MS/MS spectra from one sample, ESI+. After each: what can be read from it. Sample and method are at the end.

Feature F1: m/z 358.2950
59.0498 = 95 C3H7O+
70.0659 = 261 C4H8N+
74.0643 = 58
79.0550 = 83 C6H7+
84.0811 = 68 C5H10N+
89.0603 = 1000
133.0862 = 528
146.0592 = 62
177.1123 = 60
341.2176 = 311
Result: Tentative composition C20H40NO4+. Confidence 0.81. Retention 3.1 min.

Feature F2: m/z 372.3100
60.0449 = 105 C2H6NO+
60.0564 = 92
70.0659 = 1000 C4H8N+
84.0814 = 80 C5H10N+
86.0969 = 147 C5H12N+
109.1006 = 85 C8H13+
140.0684 = 122
172.1332 = 94 C9H18NO2+
179.9865 = 100
224.1643 = 277
Result: Tentative composition C21H42NO4+. A better scan would help confirm this. Confidence 0.72. Retention 3.1 min.

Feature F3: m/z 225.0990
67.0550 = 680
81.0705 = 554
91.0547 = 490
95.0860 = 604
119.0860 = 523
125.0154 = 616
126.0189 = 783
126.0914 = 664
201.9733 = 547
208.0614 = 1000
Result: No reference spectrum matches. No formula scored well. Small ions: 126.0189 C5H4NO3+, 119.0860 C9H11+, 95.0860 C7H11+, 91.0547 C7H7+, 81.0705 C6H9+, 67.0550 C5H7+. Possible markers: 91.0547 (benzyl or tropylium). Retention 3.1 min.

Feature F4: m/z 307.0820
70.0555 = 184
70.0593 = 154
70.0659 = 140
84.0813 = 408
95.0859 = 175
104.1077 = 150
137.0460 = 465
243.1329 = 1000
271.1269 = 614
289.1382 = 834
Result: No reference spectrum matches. No formula scored well. Small ions: 104.1077 C5H14NO+, 95.0859 C7H11+, 84.0813 C5H10N+, 70.0659 C4H8N+. Possible markers: 104.1077 (choline), 84.0813 (lysine or pipecolate immonium). Retention 3.1 min.

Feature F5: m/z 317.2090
70.0659 = 300 C4H8N+
79.0549 = 143 C6H7+
81.0708 = 134 C6H9+
84.0814 = 1000 C5H10N+
90.0555 = 171 C3H8NO2+
91.0546 = 539 C7H7+
128.0706 = 376 C6H10NO2+
158.0963 = 149 C11H12N+
293.8606 = 159
317.2077 = 304 C15H29N2O5+ precursor
Result: Tentative composition C15H29N2O5+. Confidence 0.64. Retention 3.1 min.

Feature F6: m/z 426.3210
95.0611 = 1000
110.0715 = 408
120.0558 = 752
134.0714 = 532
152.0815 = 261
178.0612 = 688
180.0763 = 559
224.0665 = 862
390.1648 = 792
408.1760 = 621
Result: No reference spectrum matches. No formula scored well. Small ions: 95.0611 C5H7N2+. Retention 3.1 min.

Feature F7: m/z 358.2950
55.0552 = 64 C4H7+
69.0705 = 76 C5H9+
70.0656 = 98 C4H8N+
84.0818 = 176 C5H10N+
89.0602 = 1000
110.0713 = 61
133.0862 = 534
177.1121 = 105
341.2162 = 238
356.3206 = 55
Result: Tentative composition C20H40NO4+. Confidence 0.81. Retention 3.1 min.

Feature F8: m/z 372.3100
60.0454 = 123 C2H6NO+
70.0658 = 1000 C4H8N+
84.0814 = 132 C5H10N+
86.0971 = 303 C5H12N+
95.0612 = 123
103.0395 = 269 C4H7O3+
112.0870 = 130
140.0686 = 113
154.1225 = 111 C9H16NO+
224.1649 = 380
Result: Tentative composition C21H42NO4+. A better scan would help confirm this. Confidence 0.72. Retention 3.1 min.

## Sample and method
Sample origin: Papio
Acquired on: Q Exactive
Preparation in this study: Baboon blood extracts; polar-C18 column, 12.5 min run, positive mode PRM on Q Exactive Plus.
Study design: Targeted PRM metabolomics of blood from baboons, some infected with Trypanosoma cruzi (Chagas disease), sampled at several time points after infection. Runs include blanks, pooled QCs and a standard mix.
Material: blood
Method: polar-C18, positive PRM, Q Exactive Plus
Title: Massive UTEP BB Pos PRM 04192019
